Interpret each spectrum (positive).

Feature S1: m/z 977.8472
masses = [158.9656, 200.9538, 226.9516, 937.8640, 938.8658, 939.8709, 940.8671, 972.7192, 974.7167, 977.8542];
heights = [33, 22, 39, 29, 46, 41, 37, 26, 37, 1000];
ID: Likely siloxane background ion. A better scan would help confirm this. Estimated probability 0.93. Retention 14.3 min.

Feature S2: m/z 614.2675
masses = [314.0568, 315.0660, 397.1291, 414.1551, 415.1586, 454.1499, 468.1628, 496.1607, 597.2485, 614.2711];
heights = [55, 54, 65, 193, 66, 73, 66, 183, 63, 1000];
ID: Losses from the precursor: NH3 to 597.2485. Tentative formulas, best first: C29H45NO11P+ (96% of fragment height); C31H40N3O10+ (96% of fragment height). Under C29H45NO11P+: fragment formulas: 597.2485 C29H42O11P+, 468.1628 C18H31NO11P+, 454.1499 C17H29NO11P+, 414.1551 C15H29NO10P+, 397.1291 C15H26O10P+, 314.0568 C16H13NO4P+. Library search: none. Retention 2.3 min.

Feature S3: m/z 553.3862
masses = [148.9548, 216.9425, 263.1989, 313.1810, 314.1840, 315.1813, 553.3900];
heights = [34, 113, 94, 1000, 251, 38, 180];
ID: Ion C30H58NaO5S+, likely [M+Na]+ of C30H58O5S; structure open. Estimated probability 0.71. Retention 14.2 min.
Structure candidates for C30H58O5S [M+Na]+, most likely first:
- Didodecyl 3,3'-sulphinylbispropionate, CCCCCCCCCCCCOC(=O)CC[S+]([O-])CCC(=O)OCCCCCCCCCCCC (37%)
- something else (63%)

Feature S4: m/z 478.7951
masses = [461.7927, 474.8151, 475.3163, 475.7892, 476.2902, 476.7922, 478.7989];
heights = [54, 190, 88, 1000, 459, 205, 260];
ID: Likely inorganic or metal-containing ion. Estimated probability 0.80. Retention 9.7 min.

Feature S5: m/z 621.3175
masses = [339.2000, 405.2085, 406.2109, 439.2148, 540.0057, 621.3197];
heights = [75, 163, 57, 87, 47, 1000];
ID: Ion C27H46N6NaO9+, likely [M+Na]+ of C27H46N6O9; structure open. A better scan would help confirm this. Estimated probability 0.75. Retention 5.6 min.
Structure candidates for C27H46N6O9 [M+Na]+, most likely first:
- O=C1C=CC(=O)N(O)CCCCCNC(=O)CCC(=O)N(O)CCCCCNC(=O)CCC(=O)N(O)CCCCCN1 (in silico) (13%)
- something else (87%)

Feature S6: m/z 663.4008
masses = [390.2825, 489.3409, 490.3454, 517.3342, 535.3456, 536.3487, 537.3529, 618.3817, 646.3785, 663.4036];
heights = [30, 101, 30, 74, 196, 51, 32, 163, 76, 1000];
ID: Losses from the precursor: NH3 to 646.3785, CH3NO to 618.3817. No confident formula. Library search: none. Retention 11.6 min.

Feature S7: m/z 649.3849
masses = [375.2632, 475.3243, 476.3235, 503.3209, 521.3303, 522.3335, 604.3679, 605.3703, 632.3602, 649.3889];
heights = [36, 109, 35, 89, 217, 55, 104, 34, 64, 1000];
ion = ["", "", "", "", "", "", "C29H51N5NaO7+ (loss of CH3NO)", "", "C30H51N5NaO8+ (loss of NH3)", "precursor"]
ID: Ion C30H54N6NaO8+, likely [M+Na]+ of C30H54N6O8; structure open. Class: Polypeptides. This ion alone may not settle the call. Estimated probability 0.87. Retention 11.1 min.

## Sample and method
Sample origin: Streptomyces
Acquired on: Bruker maXis ESI Quadrupole TOF
Medium: YPM agar
Extract: methanol, solid phase extraction
Material: agar culture extract
